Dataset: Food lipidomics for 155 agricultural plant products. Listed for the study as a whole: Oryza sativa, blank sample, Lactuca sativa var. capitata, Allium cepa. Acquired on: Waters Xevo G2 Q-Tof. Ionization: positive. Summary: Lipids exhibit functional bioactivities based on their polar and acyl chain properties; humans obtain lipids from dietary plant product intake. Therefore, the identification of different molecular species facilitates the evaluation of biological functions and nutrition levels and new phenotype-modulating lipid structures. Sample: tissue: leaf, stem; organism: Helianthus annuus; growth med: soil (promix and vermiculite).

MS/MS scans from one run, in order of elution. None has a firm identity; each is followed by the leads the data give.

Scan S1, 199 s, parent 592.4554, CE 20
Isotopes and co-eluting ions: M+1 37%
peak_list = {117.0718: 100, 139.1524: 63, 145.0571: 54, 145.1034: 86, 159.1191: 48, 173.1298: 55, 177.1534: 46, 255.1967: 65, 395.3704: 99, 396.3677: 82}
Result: Ion formula probably C35H62NO6+. Some main peaks are unassigned, so the spectrum may be mixed.

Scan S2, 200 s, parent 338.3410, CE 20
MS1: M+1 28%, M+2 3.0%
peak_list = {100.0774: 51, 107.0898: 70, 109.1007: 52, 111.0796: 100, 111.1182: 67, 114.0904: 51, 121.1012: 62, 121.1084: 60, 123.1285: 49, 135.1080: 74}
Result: Small ions: 121.1012 C9H13+, 111.1182 C8H15+.

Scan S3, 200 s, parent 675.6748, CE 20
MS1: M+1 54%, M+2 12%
peak_list = {111.1196: 6, 123.1150: 6, 149.1304: 7, 163.1539: 5, 303.3083: 12, 321.3021: 11, 321.3216: 15, 322.3172: 8, 338.3401: (100, "C22H44NO+"), 339.3457: 25}
Result: Tentatively the lipid FA 22:1 amide (C22H43NO, [2M+H]+). Another ion of the same compound would help confirm this.

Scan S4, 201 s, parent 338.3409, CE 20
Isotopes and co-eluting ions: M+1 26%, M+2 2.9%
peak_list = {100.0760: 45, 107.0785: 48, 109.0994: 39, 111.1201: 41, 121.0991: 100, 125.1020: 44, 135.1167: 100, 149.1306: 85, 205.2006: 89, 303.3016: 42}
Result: Ion formula probably C22H44NO+. Some main peaks are unassigned, so the spectrum may be mixed.

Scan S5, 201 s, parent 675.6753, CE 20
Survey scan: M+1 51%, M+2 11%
peak_list = {107.0884: 5, 111.1121: 3, 111.1196: 10, 149.1338: 4, 205.1973: 3, 303.3078: 12, 321.3053: 6, 321.3235: 6, 338.3415: (100, "C22H44NO+"), 339.3375: (15, "C21H43N2O+")}
Result: Ion formula probably C44H87N2O2+. Another ion of the same compound would help confirm this.

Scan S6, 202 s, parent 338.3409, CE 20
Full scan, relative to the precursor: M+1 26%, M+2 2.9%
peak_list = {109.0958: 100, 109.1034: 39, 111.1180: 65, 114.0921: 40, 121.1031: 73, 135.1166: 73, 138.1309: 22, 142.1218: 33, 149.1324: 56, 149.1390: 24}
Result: Composition C22H44NO+; not identified further. This scan alone may not settle the call. Some main peaks are unassigned, so the spectrum may be mixed.

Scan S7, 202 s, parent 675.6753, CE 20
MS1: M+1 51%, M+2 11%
peak_list = {135.1192: 9, 149.1414: 17, 298.2378: 23, 303.3035: (20, "C22H39+"), 304.3024: (8, "C21H38N+"), 313.2686: 9, 321.3073: 19, 338.3403: (100, "C22H44NO+"), 339.3322: 20, 339.3503: 36}
Result: Composition C44H87N2O2+; not identified further. This scan alone may not settle the call.

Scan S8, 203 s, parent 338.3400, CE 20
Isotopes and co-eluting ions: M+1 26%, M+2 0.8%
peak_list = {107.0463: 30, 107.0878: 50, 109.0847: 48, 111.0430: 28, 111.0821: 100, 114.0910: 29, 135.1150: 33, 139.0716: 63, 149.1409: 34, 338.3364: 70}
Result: Unassigned.

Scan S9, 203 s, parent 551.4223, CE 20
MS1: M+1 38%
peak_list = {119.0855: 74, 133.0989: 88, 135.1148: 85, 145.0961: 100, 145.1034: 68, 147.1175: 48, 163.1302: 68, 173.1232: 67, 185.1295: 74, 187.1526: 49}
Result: Small ions: 147.1175 C11H15+, 145.0961 C6H13N2O2+, 119.0855 C9H11+.

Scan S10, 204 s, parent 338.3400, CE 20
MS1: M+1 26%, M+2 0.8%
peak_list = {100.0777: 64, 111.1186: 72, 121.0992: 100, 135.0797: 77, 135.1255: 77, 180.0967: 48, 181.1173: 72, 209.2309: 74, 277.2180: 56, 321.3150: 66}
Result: Composition C22H44NO+; not identified further. This scan alone may not settle the call. Some main peaks are unassigned, so the spectrum may be mixed.

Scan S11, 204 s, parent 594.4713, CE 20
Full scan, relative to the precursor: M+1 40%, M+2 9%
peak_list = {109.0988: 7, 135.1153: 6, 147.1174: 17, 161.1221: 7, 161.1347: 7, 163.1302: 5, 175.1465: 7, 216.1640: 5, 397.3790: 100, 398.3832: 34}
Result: Composition C35H64NO6+; not identified further. This scan alone may not settle the call.

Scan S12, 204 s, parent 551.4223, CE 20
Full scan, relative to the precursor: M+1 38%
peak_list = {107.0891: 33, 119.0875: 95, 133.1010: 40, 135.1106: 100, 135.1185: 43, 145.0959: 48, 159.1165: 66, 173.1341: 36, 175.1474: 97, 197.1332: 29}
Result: Ion formula probably C40H55O+. Some main peaks are unassigned, so the spectrum may be mixed.

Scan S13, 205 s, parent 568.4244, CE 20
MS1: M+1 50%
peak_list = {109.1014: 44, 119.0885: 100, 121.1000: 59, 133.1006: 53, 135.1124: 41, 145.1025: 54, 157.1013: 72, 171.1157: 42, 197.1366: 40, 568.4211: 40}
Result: Ion formula probably C40H55O2+. What was isolated is the M+1 isotope of that ion.

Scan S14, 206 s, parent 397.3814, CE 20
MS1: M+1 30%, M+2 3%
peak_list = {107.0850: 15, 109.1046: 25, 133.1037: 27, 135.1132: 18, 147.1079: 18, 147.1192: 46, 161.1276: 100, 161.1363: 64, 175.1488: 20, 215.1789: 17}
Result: Composition C29H49+; not identified further. Possibly formed in the source. Some main peaks are unassigned, so the spectrum may be mixed.

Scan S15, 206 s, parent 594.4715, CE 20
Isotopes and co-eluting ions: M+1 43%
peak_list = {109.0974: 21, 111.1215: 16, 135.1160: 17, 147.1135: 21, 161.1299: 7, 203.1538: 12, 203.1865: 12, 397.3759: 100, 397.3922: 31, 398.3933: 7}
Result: Ion formula probably C35H64NO6+.

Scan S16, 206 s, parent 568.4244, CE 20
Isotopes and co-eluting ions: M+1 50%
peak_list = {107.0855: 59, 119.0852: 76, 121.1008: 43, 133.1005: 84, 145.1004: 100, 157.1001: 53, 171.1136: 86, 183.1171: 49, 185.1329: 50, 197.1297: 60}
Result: Ion formula probably C40H55O2+. What was isolated is the M+1 isotope of that ion.

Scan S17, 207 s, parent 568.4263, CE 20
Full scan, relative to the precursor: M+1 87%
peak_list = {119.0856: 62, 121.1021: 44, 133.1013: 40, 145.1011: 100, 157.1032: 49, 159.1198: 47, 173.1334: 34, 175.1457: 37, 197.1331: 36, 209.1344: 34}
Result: Ion formula probably C40H55O2+. What was isolated is the M+1 isotope of that ion.

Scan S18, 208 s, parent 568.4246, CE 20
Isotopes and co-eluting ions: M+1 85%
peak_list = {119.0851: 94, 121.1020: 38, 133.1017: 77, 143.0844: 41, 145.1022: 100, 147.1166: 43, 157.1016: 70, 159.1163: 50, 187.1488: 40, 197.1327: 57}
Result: Ion formula probably C40H55O2+. What was isolated is the M+1 isotope of that ion.

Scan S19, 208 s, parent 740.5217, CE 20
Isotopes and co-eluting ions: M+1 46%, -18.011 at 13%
peak_list = {306.2499: 4, 306.2784: (100, "C20H36NO+"), 307.2828: 24, 308.2977: 3, 310.3023: 3, 335.2634: 8, 337.2722: (68, "C21H37O3+"), 338.2766: 10}
Result: [M+H]+ of C41H74NO8P; probably LNAPE 18:2/N-18:2, CCCCCC=CCC=CCCCCCCCC(=O)NCCOP(=O)(O)OCC(O)COC(=O)CCCCCCCC=CCC=CCCCCC or a near isomer. Class: Glycerophospholipids.
Candidates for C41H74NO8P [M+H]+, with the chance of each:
0.73 LNAPE 18:2/N-18:2, CCCCCC=CCC=CCCCCCCCC(=O)NCCOP(=O)(O)OCC(O)COC(=O)CCCCCCCC=CCC=CCCCCC
0.27 something else

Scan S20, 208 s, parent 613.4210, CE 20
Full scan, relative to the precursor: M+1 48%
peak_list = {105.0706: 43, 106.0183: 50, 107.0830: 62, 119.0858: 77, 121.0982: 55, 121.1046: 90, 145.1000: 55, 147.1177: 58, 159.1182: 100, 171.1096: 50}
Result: Ion formula probably C41H57O4+. This scan alone may not settle the call. Some main peaks are unassigned, so the spectrum may be mixed.

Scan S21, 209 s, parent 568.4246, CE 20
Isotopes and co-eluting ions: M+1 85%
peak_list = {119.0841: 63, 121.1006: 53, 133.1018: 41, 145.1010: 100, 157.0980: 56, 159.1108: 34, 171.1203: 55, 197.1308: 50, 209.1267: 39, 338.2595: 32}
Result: Ion formula probably C40H55O2+. What was isolated is the M+1 isotope of that ion.

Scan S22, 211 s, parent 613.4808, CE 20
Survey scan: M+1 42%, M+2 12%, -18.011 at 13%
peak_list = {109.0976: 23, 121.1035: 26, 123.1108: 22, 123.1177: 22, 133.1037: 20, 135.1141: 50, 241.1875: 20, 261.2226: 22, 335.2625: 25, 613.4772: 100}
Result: Ion formula probably C39H65O5+. This scan alone may not settle the call. Some main peaks are unassigned, so the spectrum may be mixed.

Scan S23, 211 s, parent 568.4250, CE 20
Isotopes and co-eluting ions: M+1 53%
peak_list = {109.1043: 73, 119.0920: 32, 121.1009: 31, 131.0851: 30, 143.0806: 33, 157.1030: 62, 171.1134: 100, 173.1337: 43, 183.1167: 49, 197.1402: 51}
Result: Ion formula probably C40H55O2+. What was isolated is the M+1 isotope of that ion.

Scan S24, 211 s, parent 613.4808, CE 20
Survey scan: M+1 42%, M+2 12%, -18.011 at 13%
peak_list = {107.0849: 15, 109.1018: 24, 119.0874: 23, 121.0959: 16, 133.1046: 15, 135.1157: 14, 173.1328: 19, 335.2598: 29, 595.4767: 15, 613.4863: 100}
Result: Ion formula probably C39H65O5+.

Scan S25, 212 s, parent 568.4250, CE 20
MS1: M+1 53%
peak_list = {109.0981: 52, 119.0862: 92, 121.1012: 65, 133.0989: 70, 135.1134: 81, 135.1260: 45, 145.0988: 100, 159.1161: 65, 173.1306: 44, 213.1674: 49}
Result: Ion formula probably C40H55O2+. What was isolated is the M+1 isotope of that ion.

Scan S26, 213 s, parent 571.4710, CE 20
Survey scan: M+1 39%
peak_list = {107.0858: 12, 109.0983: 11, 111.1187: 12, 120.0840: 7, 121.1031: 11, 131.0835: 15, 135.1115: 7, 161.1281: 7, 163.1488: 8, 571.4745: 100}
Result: Ion formula probably C37H63O4+.

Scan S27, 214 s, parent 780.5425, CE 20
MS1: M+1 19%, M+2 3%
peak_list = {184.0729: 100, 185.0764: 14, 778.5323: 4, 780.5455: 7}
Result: Probably PC 36:6, C44H76NO8P, as [M+H]+. What was isolated is the M+2 isotope of that ion.

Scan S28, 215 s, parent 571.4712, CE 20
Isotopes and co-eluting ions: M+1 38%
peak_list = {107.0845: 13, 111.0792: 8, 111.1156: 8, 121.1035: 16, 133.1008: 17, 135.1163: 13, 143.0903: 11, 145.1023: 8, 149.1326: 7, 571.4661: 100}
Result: Small ions: 149.1326 C11H17+, 145.1023 C11H13+, 111.1156 C8H15+.

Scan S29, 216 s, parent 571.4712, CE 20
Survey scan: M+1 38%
peak_list = {107.0879: 23, 109.1021: (90, "C8H13+"), 117.0687: (18, "C9H9+"), 121.1020: (100, "C9H13+"), 123.1176: (38, "C9H15+"), 149.1325: (20, "C11H17+"), 239.2412: 29, 261.2250: 23, 317.2458: (26, "C21H33O2+"), 571.4657: (44, "C37H63O4+ (precursor)")}
Result: Ion formula probably C37H63O4+. This scan alone may not settle the call.

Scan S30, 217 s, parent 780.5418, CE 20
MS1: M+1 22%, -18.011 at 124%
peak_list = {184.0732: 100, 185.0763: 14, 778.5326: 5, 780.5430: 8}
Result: Probably PC 36:6, C44H76NO8P, as [M+H]+. What was isolated is the M+2 isotope of that ion.
